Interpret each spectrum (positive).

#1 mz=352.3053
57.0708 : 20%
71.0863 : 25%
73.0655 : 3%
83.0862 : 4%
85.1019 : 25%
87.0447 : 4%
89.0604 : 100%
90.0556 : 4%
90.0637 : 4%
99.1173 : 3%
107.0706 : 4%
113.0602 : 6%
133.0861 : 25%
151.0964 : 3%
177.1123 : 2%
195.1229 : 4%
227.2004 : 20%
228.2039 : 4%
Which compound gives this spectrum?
Fragments with one fitting formula: 113.0602 C6H9O2+, 89.0604 C4H9O2+, 85.1019 C6H13+, 71.0863 C5H11+. Possible markers: 89.0604 (polyethylene glycol unit). It comes off at 1450 s.

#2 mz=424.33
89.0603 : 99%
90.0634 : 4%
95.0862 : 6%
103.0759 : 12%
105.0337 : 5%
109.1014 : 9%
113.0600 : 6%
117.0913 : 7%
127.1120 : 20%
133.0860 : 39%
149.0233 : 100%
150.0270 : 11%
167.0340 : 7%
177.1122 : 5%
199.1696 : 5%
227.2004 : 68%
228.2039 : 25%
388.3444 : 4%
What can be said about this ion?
Fragments with one fitting formula: 117.0913 C6H13O2+, 113.0600 C6H9O2+, 109.1014 C8H13+, 103.0759 C5H11O2+, 95.0862 C7H11+, 89.0603 C4H9O2+. Possible markers: 89.0603 (polyethylene glycol unit). It comes off at 1448 s.

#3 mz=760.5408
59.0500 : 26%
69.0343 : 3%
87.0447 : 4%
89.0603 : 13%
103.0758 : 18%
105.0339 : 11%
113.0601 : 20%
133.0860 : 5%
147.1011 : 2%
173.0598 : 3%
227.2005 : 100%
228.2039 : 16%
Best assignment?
Fragments with one fitting formula: 113.0601 C6H9O2+, 103.0758 C5H11O2+, 89.0603 C4H9O2+, 59.0500 C3H7O+. It comes off at 1447 s.

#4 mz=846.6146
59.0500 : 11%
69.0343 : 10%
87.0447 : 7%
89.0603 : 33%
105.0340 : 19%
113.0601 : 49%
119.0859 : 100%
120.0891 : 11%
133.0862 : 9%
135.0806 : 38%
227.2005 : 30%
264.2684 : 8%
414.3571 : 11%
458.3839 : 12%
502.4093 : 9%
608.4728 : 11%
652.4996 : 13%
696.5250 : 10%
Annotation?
Fragments with one fitting formula: 119.0859 C9H11+, 113.0601 C6H9O2+, 89.0603 C4H9O2+, 87.0447 C4H7O2+, 69.0343 C4H5O+, 59.0500 C3H7O+. Possible markers: 89.0603 (polyethylene glycol unit). It comes off at 1454 s.

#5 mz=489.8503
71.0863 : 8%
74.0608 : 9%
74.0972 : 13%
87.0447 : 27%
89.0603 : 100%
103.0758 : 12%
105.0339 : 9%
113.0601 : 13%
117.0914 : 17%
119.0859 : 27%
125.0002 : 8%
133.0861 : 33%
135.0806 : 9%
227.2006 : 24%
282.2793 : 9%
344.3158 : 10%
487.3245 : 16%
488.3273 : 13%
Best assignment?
Fragments with one fitting formula: 119.0859 C9H11+, 117.0914 C6H13O2+, 113.0601 C6H9O2+, 103.0758 C5H11O2+, 89.0603 C4H9O2+, 87.0447 C4H7O2+, 74.0972 C4H12N+, 74.0608 C3H8NO+. Possible markers: 89.0603 (polyethylene glycol unit). It comes off at 1453 s.

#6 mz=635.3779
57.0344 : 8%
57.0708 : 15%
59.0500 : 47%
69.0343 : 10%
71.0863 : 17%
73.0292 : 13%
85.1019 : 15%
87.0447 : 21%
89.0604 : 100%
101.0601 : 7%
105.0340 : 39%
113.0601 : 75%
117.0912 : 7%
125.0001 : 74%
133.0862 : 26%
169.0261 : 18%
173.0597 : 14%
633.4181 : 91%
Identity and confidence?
Fragments with one fitting formula: 113.0601 C6H9O2+, 89.0604 C4H9O2+, 87.0447 C4H7O2+, 85.1019 C6H13+, 73.0292 C3H5O2+, 71.0863 C5H11+, 59.0500 C3H7O+, 57.0708 C4H9+. Possible markers: 89.0604 (polyethylene glycol unit). It comes off at 1447 s.

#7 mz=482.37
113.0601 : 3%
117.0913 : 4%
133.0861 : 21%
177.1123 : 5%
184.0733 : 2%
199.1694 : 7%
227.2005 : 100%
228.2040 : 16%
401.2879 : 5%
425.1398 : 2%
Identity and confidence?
Unknown. It comes off at 1450 s.

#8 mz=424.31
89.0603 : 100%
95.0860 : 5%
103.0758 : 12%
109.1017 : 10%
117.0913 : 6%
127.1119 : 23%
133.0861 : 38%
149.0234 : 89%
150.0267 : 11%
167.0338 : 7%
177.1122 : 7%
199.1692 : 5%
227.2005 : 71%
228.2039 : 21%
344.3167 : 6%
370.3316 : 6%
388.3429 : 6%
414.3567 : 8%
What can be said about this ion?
Fragments with one fitting formula: 117.0913 C6H13O2+, 109.1017 C8H13+, 103.0758 C5H11O2+, 95.0860 C7H11+, 89.0603 C4H9O2+. Possible markers: 89.0603 (polyethylene glycol unit). It comes off at 1453 s.

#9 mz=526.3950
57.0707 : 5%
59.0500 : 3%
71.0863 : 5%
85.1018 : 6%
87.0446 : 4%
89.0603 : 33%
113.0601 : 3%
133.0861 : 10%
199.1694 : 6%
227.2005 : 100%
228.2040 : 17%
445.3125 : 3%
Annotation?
Fragments with one fitting formula: 89.0603 C4H9O2+, 85.1018 C6H13+, 71.0863 C5H11+. Possible markers: 89.0603 (polyethylene glycol unit). It comes off at 1450 s.

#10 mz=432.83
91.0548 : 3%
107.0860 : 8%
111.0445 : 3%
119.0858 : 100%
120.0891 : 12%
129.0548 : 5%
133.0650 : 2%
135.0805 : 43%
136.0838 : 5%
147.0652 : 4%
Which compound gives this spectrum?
Fragments with one fitting formula: 119.0858 C9H11+, 107.0860 C8H11+. It comes off at 1455 s.

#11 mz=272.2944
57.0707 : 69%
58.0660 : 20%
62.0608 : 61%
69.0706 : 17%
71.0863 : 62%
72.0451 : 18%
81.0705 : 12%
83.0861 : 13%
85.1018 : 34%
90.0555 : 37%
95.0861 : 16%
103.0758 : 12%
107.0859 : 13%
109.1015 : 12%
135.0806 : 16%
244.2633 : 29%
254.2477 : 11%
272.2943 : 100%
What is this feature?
Fragments with one fitting formula: 85.1018 C6H13+, 72.0451 C3H6NO+, 71.0863 C5H11+, 69.0706 C5H9+, 62.0608 C2H8NO+, 58.0660 C3H8N+, 57.0707 C4H9+. It comes off at 1456 s.

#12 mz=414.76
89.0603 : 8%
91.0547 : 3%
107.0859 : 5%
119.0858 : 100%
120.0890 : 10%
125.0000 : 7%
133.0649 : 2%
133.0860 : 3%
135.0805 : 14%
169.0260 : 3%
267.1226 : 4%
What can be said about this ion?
Fragments with one fitting formula: 119.0858 C9H11+, 107.0859 C8H11+, 89.0603 C4H9O2+. It comes off at 1448 s.

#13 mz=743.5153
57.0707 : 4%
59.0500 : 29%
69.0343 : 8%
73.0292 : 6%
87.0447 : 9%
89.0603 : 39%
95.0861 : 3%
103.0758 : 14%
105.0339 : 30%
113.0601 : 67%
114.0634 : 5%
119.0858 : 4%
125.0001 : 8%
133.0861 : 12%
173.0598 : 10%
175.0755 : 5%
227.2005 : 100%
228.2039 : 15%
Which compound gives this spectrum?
Fragments with one fitting formula: 113.0601 C6H9O2+, 103.0758 C5H11O2+, 89.0603 C4H9O2+, 87.0447 C4H7O2+, 73.0292 C3H5O2+, 69.0343 C4H5O+, 59.0500 C3H7O+. Possible markers: 89.0603 (polyethylene glycol unit). It comes off at 1454 s.

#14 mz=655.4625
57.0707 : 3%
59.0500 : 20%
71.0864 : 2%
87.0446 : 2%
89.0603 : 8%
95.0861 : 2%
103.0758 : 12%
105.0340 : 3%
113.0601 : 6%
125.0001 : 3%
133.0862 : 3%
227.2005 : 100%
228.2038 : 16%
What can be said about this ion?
Fragments with one fitting formula: 113.0601 C6H9O2+, 103.0758 C5H11O2+, 89.0603 C4H9O2+, 59.0500 C3H7O+. It comes off at 1457 s.

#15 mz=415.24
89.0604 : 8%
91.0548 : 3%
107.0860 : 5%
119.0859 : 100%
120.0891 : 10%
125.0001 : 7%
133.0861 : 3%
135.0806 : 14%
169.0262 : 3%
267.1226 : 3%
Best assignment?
Fragments with one fitting formula: 119.0859 C9H11+, 89.0604 C4H9O2+. It comes off at 1452 s.

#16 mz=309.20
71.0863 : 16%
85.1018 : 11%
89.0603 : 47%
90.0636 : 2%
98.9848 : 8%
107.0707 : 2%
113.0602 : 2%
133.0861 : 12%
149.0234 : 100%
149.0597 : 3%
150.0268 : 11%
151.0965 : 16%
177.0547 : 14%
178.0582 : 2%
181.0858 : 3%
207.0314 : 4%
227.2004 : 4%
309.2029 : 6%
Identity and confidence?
Fragments with one fitting formula: 89.0603 C4H9O2+, 85.1018 C6H13+, 71.0863 C5H11+. Possible markers: 89.0603 (polyethylene glycol unit). It comes off at 1457 s.

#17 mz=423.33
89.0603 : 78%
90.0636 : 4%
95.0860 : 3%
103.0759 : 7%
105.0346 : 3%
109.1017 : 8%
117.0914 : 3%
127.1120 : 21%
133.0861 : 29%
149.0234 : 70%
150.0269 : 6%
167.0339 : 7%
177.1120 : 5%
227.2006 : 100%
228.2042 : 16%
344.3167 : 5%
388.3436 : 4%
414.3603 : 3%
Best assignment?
Fragments with one fitting formula: 127.1120 C8H15O+, 109.1017 C8H13+, 103.0759 C5H11O2+, 89.0603 C4H9O2+. Possible markers: 89.0603 (polyethylene glycol unit). It comes off at 1451 s.

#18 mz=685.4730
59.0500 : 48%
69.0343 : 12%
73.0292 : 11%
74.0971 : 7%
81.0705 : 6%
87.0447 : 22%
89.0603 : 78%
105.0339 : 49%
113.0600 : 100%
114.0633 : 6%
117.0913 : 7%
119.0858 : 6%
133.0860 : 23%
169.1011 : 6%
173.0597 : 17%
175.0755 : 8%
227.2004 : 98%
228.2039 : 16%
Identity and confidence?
Fragments with one fitting formula: 117.0913 C6H13O2+, 113.0600 C6H9O2+, 89.0603 C4H9O2+, 87.0447 C4H7O2+, 74.0971 C4H12N+, 73.0292 C3H5O2+, 69.0343 C4H5O+, 59.0500 C3H7O+. Possible markers: 89.0603 (polyethylene glycol unit). It comes off at 1449 s.

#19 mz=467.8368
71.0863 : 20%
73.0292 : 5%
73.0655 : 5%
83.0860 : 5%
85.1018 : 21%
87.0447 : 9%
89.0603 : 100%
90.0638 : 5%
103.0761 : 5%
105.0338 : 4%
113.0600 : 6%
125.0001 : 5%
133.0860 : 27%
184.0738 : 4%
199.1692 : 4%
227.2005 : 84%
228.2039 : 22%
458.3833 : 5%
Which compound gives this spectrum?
Fragments with one fitting formula: 113.0600 C6H9O2+, 103.0761 C5H11O2+, 89.0603 C4H9O2+, 87.0447 C4H7O2+, 85.1018 C6H13+, 73.0655 C4H9O+, 71.0863 C5H11+. Possible markers: 89.0603 (polyethylene glycol unit). It comes off at 1448 s.

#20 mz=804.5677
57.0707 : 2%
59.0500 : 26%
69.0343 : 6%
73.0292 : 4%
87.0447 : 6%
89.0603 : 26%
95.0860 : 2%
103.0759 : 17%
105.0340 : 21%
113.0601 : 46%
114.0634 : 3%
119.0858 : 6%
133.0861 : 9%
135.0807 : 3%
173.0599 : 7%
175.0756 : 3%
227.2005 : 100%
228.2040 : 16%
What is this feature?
Fragments with one fitting formula: 119.0858 C9H11+, 113.0601 C6H9O2+, 103.0759 C5H11O2+, 89.0603 C4H9O2+, 87.0447 C4H7O2+, 69.0343 C4H5O+, 59.0500 C3H7O+. Possible markers: 89.0603 (polyethylene glycol unit). It comes off at 1452 s.

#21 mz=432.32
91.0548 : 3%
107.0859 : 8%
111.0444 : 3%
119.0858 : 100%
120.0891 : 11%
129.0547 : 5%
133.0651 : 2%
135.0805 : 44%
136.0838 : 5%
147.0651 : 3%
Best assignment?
Fragments with one fitting formula: 119.0858 C9H11+, 107.0859 C8H11+. It comes off at 1454 s.

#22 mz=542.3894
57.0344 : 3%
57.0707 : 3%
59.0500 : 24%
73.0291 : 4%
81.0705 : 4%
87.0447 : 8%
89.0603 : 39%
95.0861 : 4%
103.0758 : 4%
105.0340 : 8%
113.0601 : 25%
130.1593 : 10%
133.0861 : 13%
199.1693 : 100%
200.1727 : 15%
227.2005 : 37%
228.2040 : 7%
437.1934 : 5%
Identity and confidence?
Fragments with one fitting formula: 130.1593 C8H20N+, 113.0601 C6H9O2+, 89.0603 C4H9O2+, 87.0447 C4H7O2+, 59.0500 C3H7O+. Possible markers: 89.0603 (polyethylene glycol unit). It comes off at 1447 s.

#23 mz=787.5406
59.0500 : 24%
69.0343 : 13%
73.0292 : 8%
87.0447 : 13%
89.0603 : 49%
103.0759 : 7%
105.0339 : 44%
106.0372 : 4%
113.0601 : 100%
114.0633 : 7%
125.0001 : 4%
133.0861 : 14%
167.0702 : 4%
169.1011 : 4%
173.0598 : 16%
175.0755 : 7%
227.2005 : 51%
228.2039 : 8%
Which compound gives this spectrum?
Fragments with one fitting formula: 113.0601 C6H9O2+, 103.0759 C5H11O2+, 89.0603 C4H9O2+, 87.0447 C4H7O2+, 73.0292 C3H5O2+, 69.0343 C4H5O+, 59.0500 C3H7O+. Possible markers: 89.0603 (polyethylene glycol unit). It comes off at 1449 s.

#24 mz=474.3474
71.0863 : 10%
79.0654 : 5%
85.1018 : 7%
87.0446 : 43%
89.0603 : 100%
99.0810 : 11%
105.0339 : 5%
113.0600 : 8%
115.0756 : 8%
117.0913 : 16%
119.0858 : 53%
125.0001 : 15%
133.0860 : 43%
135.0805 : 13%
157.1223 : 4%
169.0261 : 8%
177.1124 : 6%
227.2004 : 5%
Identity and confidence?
Fragments with one fitting formula: 119.0858 C9H11+, 117.0913 C6H13O2+, 115.0756 C6H11O2+, 113.0600 C6H9O2+, 99.0810 C6H11O+, 89.0603 C4H9O2+, 87.0446 C4H7O2+, 71.0863 C5H11+. Possible markers: 89.0603 (polyethylene glycol unit). It comes off at 1450 s.

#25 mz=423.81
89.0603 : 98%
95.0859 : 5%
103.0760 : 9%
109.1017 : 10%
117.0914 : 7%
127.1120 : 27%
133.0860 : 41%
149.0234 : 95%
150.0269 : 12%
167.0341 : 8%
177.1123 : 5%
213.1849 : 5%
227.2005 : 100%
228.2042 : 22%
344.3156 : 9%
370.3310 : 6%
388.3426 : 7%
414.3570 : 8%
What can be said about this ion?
Fragments with one fitting formula: 127.1120 C8H15O+, 117.0914 C6H13O2+, 109.1017 C8H13+, 103.0760 C5H11O2+, 89.0603 C4H9O2+. Possible markers: 89.0603 (polyethylene glycol unit). It comes off at 1455 s.

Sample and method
Sample origin: Theonella swinhoei
MS platform: Q Exactive
Preparation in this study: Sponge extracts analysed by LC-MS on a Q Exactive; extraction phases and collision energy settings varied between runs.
Data set: Theonella swinhoei (white chemotype)
